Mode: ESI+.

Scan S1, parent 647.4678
133.086 2
144.078 1
377.210 1 C16H34NaO8+
645.423 1
647.466 100 precursor
Interpretation: Ion formula probably C33H68NaO10+. A better scan would help confirm this. Estimated probability 0.73. Eluted at 9.9 min.
Possible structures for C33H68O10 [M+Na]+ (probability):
  15% CCCCCCCCCCCCCCCOCCOCCOCCOCCOCCOCCOCCOCCOCCO
  6% CCCCCCCCCCCCOCC(C)OCC(C)OCC(C)OCCOCCOCCOCCOCCOCCO
  5% CCCCCCCCCCCCCOCCOCCOCCOCCOCCOCCOCCOCCOCCOCC
  74% other

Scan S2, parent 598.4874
111.118 5 C8H15+
113.134 4
117.093 8
127.148 7 C9H19+
133.087 100
134.093 6
135.100 6 C6H15O3+
141.162 7
151.094 4
155.179 9 C11H23+
177.112 73
178.116 13
211.240 9 C15H31+
221.140 6
239.146 7 C17H19O+
241.177 4 C14H25O3+
243.162 10
255.268 8 C17H35O+
265.163 15 C12H25O6+
283.175 4 C12H27O7+
299.294 23 C19H39O2+
300.297 5
309.183 4
311.292 5 C20H39O2+
327.198 13
343.317 7
345.325 3
371.224 32 C16H35O9+
372.228 5
373.229 4
537.425 4
581.457 39 C31H65O9+
582.457 8 C30H64NO9+
583.462 3
598.488 16 precursor
Interpretation: Tentatively CCCCCCCCCCCCCCCOCCOCCOCCOCCOCCOCCOCCOCCO or a related isomer (C31H64O9, [M+NH4]+). Class: Organooxygen compounds. Estimated probability 0.51. Eluted at 9.9 min.
Possible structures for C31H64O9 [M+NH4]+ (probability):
  41% CCCCCCCCCCCCCCCOCCOCCOCCOCCOCCOCCOCCOCCO
  59% other

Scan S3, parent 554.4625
89.061 6
111.120 4
117.094 8
127.152 5
131.070 4
133.087 100
134.091 11
141.163 4
151.097 8 C6H15O4+
155.180 5 C11H23+
161.120 4
169.123 5 C10H17O2+
177.112 70
178.118 6
211.241 16 C15H31+
221.139 11
239.152 8
255.266 4
256.267 5
265.160 6
283.176 11 C12H27O7+
299.293 13 C19H39O2+
309.192 4
312.289 4
327.201 59 C14H31O8+
328.202 17
329.212 4
343.318 8
344.326 5
405.352 4
449.380 5 C25H53O6+
537.434 29 C29H61O8+
538.437 16 C28H60NO8+
Interpretation: Tentatively CCCCCCCCCCCCCCCOCCOCCOCCOCCOCCOCCOCCO or a related isomer (C29H60O8, [M+NH4]+). Class: Organooxygen compounds. Estimated probability 0.54. Eluted at 10.0 min.
Possible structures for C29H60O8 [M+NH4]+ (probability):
  54% CCCCCCCCCCCCCCCOCCOCCOCCOCCOCCOCCOCCO
  46% other

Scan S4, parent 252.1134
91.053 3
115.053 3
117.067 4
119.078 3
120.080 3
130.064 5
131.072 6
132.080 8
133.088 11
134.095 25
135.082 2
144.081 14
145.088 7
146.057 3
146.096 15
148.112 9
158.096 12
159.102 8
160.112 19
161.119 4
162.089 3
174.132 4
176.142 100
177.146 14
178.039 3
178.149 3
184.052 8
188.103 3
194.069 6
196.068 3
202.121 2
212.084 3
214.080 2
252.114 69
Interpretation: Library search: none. Tentative formulas, best first: C14H19ClNO+ (score 0.11, explains 81%). Eluted at 14.2 min.

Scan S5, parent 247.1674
107.062 11
124.088 100 C6H10N3+
125.092 6
148.088 32 C8H10N3+
149.090 4
165.114 14 C8H13N4+
166.116 3
189.114 3
206.139 2
Interpretation: Ion formula probably C12H19N6+. Estimated probability 0.74. Eluted at 14.3 min.

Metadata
Organism listed for the study: Homo sapiens
Mass spectrometer: maXis
Preparation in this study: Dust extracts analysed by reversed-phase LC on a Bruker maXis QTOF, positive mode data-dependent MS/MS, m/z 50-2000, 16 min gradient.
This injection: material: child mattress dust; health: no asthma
Dataset: Mattress Dust
